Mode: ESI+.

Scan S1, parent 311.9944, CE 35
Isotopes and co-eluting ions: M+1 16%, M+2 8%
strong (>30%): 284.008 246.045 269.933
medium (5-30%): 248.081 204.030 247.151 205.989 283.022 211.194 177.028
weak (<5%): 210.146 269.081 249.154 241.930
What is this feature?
Reads as inorganic or metal-containing ion. A better scan would help confirm this. Retention 5.0 min.

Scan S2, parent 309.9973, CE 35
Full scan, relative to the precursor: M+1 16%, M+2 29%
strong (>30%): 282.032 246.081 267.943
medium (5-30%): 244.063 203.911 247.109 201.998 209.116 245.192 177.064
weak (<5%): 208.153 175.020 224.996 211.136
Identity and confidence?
Reads as inorganic or metal-containing ion. A better scan would help confirm this. Retention 5.1 min.

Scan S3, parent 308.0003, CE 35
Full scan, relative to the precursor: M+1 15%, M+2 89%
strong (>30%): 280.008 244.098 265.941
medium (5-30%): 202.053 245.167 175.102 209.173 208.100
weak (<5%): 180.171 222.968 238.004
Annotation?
Reads as inorganic or metal-containing ion. A better scan would help confirm this. Retention 5.1 min.

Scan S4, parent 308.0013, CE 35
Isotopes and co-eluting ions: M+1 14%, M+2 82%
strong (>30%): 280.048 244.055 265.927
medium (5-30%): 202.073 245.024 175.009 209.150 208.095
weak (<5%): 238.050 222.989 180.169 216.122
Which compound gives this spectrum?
Reads as inorganic or metal-containing ion. A better scan would help confirm this. Retention 5.0 min.

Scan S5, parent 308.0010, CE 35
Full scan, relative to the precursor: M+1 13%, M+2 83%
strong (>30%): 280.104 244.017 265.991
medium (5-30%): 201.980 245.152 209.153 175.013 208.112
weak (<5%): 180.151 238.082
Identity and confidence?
Reads as inorganic or metal-containing ion. A better scan would help confirm this. Retention 5.2 min.

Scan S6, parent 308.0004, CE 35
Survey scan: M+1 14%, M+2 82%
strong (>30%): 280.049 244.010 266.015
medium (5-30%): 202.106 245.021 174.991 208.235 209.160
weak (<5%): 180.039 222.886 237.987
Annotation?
Reads as inorganic or metal-containing ion. A better scan would help confirm this. Retention 5.1 min.

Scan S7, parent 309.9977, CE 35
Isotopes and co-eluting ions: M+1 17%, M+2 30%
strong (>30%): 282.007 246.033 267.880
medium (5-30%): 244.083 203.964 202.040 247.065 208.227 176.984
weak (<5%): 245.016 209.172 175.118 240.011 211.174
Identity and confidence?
Reads as inorganic or metal-containing ion. A better scan would help confirm this. Retention 5.2 min.

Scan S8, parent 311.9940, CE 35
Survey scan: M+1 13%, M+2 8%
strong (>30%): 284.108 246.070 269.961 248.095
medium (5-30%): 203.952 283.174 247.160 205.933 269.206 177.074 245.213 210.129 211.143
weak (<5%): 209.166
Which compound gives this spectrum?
Reads as inorganic or metal-containing ion. A better scan would help confirm this. Retention 4.9 min.

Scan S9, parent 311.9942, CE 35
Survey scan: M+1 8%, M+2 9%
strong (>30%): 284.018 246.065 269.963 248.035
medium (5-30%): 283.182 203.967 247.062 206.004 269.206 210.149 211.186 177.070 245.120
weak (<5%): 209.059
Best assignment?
Reads as inorganic or metal-containing ion. A better scan would help confirm this. Retention 4.8 min.

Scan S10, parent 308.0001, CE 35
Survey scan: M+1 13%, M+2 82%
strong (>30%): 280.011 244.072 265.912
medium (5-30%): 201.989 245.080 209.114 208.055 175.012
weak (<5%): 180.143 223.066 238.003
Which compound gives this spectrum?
Reads as inorganic or metal-containing ion. A better scan would help confirm this. Retention 4.8 min.

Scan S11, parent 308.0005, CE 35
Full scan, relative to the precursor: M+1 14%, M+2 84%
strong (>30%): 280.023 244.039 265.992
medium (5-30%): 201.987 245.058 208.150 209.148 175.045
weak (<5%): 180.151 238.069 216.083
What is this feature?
Reads as inorganic or metal-containing ion. A better scan would help confirm this. Retention 5.0 min.

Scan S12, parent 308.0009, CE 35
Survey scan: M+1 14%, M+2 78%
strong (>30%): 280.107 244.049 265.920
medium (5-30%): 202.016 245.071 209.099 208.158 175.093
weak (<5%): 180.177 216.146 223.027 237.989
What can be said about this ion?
Reads as inorganic or metal-containing ion. A better scan would help confirm this. Retention 5.1 min.

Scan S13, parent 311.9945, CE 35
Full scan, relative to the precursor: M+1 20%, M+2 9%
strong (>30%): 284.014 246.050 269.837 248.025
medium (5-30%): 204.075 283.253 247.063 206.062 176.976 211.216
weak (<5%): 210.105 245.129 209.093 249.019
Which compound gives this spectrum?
Reads as inorganic or metal-containing ion. A better scan would help confirm this. Retention 4.9 min.

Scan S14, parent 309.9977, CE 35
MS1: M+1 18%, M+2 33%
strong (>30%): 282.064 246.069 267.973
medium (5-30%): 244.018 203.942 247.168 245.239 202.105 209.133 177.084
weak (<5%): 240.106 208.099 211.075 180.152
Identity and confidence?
Reads as inorganic or metal-containing ion. A better scan would help confirm this. Retention 5.1 min.

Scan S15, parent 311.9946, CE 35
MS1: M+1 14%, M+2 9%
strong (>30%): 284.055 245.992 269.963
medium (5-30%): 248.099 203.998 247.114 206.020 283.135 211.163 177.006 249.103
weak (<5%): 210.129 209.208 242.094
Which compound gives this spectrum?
Reads as inorganic or metal-containing ion. A better scan would help confirm this. Retention 4.9 min.

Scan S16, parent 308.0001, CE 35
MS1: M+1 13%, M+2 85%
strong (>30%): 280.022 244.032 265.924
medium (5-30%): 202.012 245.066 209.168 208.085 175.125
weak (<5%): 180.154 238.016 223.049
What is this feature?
Reads as inorganic or metal-containing ion. A better scan would help confirm this. Retention 4.8 min.

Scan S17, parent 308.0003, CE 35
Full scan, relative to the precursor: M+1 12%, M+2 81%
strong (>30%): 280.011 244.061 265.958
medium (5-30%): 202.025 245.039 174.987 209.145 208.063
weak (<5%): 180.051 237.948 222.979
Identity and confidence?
Reads as inorganic or metal-containing ion. A better scan would help confirm this. Retention 5.0 min.

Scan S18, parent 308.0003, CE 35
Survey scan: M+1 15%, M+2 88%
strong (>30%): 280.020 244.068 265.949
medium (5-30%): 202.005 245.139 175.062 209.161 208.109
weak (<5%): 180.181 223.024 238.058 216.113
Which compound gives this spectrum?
Reads as inorganic or metal-containing ion. A better scan would help confirm this. Retention 5.2 min.

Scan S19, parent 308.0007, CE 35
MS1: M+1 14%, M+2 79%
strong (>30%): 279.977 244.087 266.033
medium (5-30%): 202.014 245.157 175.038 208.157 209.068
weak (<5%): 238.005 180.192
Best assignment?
Reads as inorganic or metal-containing ion. A better scan would help confirm this. Retention 5.1 min.

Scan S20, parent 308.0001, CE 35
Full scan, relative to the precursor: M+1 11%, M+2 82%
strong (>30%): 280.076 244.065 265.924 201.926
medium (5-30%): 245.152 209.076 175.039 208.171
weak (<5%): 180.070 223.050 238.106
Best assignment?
Reads as inorganic or metal-containing ion. A better scan would help confirm this. Retention 4.9 min.

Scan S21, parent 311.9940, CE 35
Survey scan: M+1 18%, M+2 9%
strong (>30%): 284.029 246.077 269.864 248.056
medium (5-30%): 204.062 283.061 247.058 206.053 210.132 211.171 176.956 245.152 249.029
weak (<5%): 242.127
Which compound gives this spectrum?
Reads as inorganic or metal-containing ion. A better scan would help confirm this. Retention 4.8 min.

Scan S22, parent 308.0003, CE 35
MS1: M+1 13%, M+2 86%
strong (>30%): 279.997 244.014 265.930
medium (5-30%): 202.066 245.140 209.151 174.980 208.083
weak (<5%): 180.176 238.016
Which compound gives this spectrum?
Reads as inorganic or metal-containing ion. A better scan would help confirm this. Retention 4.8 min.

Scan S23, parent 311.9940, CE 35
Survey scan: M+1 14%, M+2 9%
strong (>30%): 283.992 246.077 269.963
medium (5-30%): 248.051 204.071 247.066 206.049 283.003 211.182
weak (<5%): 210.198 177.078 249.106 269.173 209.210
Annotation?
Reads as inorganic or metal-containing ion. A better scan would help confirm this. Retention 4.9 min.

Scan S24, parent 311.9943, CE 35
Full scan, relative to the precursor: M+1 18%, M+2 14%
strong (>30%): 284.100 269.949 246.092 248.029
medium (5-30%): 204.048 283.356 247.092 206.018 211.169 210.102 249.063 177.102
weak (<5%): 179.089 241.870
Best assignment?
Reads as inorganic or metal-containing ion. A better scan would help confirm this. Retention 5.0 min.

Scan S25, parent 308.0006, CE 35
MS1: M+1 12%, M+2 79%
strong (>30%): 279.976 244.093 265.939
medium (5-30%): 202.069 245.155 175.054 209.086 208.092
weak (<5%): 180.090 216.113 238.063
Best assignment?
Reads as inorganic or metal-containing ion. A better scan would help confirm this. Retention 4.9 min.

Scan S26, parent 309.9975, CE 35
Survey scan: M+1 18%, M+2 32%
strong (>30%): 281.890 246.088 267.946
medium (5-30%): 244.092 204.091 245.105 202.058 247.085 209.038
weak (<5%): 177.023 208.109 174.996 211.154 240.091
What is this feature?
Reads as inorganic or metal-containing ion. A better scan would help confirm this. Retention 5.1 min.

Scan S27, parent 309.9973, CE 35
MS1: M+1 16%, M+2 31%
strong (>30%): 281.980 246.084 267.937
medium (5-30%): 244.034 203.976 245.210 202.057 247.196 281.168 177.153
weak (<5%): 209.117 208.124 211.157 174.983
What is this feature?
Reads as inorganic or metal-containing ion. A better scan would help confirm this. Retention 5.1 min.

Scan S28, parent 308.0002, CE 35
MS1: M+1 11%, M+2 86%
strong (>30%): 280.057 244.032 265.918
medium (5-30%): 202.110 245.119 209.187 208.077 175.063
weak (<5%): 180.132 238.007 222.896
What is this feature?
Reads as inorganic or metal-containing ion. A better scan would help confirm this. Retention 4.8 min.

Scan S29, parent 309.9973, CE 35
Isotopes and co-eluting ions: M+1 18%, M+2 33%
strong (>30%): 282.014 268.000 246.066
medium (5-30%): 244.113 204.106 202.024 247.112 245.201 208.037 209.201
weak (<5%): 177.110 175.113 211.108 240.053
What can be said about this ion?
Reads as inorganic or metal-containing ion. A better scan would help confirm this. Retention 5.2 min.

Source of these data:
Study organism: Brassica oleracea var. capitata
MS platform: LTQ-FT (Thermo Fisher Scientific)
Run details: tissue: leaf; cultivar: Kinkei201gou; organism: Brassica oleracea var. capitata
Project: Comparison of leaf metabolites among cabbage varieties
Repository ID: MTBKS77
